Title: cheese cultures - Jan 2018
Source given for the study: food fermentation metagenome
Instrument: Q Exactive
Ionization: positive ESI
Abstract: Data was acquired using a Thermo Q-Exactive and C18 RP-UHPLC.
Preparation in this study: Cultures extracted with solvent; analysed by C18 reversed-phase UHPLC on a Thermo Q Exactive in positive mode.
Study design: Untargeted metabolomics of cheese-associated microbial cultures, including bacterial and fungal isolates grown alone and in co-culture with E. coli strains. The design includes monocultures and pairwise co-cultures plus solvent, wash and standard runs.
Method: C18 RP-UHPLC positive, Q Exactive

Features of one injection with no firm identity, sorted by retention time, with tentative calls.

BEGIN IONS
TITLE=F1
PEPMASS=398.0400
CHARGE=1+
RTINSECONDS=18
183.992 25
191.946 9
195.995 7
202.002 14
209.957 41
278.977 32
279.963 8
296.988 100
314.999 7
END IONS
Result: Ranked ion formulas (unconfirmed): C16H17ClN3O3S2+ (score 0.17, explains 87%).

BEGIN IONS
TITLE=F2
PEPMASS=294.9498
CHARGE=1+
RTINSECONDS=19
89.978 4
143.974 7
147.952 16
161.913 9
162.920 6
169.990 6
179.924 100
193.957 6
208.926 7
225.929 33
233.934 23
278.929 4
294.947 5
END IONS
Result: Reads as inorganic or metal-containing ion.

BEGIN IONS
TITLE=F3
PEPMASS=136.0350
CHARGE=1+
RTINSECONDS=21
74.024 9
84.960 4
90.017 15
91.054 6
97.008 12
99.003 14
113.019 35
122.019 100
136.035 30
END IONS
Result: No annotation.

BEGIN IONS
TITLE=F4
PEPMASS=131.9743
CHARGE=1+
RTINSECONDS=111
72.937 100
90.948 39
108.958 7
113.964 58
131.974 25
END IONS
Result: Reads as inorganic or metal-containing ion.

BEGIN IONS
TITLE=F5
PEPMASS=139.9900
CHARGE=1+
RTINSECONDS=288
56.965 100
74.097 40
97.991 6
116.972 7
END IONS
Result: Reads as inorganic or metal-containing ion.

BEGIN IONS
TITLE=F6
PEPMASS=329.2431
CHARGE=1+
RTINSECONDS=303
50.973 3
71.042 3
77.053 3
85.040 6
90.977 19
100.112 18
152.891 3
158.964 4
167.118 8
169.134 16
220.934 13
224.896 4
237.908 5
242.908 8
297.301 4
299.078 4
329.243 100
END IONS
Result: No confident match or formula.

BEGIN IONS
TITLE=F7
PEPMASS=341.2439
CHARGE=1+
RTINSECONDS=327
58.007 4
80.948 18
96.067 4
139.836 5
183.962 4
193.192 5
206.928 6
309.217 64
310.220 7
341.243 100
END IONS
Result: Neutral losses: CH4O to 309.217. Ranked ion formulas (unconfirmed): C18H33N2O4+ (score 0.11, explains 29%).

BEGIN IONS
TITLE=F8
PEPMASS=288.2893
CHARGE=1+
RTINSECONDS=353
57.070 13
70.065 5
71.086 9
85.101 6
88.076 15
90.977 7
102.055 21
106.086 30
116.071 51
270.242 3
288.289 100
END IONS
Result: The ion is C17H38NO2+.

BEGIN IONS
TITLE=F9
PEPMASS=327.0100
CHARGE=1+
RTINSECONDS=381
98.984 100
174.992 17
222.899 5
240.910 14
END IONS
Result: Ion formula probably C9H19Cl3O4P+.

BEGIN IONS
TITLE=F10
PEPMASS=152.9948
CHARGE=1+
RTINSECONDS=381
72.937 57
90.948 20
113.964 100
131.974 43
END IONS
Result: Reads as inorganic or metal-containing ion.

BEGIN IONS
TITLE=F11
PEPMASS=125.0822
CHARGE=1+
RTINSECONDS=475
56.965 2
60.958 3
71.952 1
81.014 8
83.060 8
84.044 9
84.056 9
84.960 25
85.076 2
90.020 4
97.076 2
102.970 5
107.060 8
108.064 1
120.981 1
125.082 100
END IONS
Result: Ion formula probably C5H9N4+.

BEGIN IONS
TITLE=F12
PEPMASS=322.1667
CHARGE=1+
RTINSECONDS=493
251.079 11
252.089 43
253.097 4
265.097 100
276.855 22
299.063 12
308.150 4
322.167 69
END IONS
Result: Reads as siloxane background ion. This scan alone may not settle the call.

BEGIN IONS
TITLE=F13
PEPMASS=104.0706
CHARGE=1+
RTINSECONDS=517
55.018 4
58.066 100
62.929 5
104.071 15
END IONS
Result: C4H10NO2+; most likely C4H9NO2 as [M+H]+. No structure assigned. Likely class: Carboxylic acids and derivatives.
Annotated peaks: 104.071 = precursor | 58.066 = C3H8N+ | 55.018 = C3H3O+
Chance of each structure for C4H9NO2 [M+H]+: 30% Dimethylglycine, CN(C)CC(=O)O | 9% N-Ethylglycine, CCNCC(=O)O | 5% 3-amino-1-hydroxybutan-2-one, CC(N)C(=O)CO | 56% none of these

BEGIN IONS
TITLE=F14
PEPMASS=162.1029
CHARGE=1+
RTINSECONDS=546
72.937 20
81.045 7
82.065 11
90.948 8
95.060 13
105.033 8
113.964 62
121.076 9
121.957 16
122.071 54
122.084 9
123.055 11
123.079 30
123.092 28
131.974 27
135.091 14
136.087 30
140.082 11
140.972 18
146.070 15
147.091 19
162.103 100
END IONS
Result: Ion formula probably C9H12N3+.
Annotated peaks: 162.103 = precursor | 146.070 = C8H8N3+ | 136.087 = C7H10N3+ | 135.091 = C8H11N2+ | 123.092 = C7H11N2+ | 123.079 = C6H9N3+• | 122.084 = C7H10N2+• | 122.071 = C6H8N3+ | 121.076 = C7H9N2+ | 95.060 = C5H7N2+ | 82.065 = C5H8N+ | 81.045 = C4H5N2+

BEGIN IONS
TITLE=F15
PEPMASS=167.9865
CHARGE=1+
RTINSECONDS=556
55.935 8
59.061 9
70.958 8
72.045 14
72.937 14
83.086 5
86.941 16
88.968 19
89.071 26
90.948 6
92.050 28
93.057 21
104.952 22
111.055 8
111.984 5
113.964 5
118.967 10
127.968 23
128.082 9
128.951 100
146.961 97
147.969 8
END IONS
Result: Reads as inorganic or metal-containing ion.

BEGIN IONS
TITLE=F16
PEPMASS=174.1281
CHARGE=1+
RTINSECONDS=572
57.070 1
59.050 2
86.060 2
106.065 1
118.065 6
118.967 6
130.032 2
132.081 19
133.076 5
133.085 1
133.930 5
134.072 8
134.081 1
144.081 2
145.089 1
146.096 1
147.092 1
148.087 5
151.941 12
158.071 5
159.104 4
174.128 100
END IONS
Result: [M+H]+ of C12H15N; best candidate, uncertain: 2,2,4-Trimethyl-1,2-dihydroquinoline, CC1=CC(C)(C)Nc2ccccc21.

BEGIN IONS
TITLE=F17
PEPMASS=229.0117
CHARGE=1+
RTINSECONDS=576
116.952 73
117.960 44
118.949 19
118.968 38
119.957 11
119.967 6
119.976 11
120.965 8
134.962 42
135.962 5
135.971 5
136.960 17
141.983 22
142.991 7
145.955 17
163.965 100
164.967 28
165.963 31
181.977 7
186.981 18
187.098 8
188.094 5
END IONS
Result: Reads as inorganic or metal-containing ion.
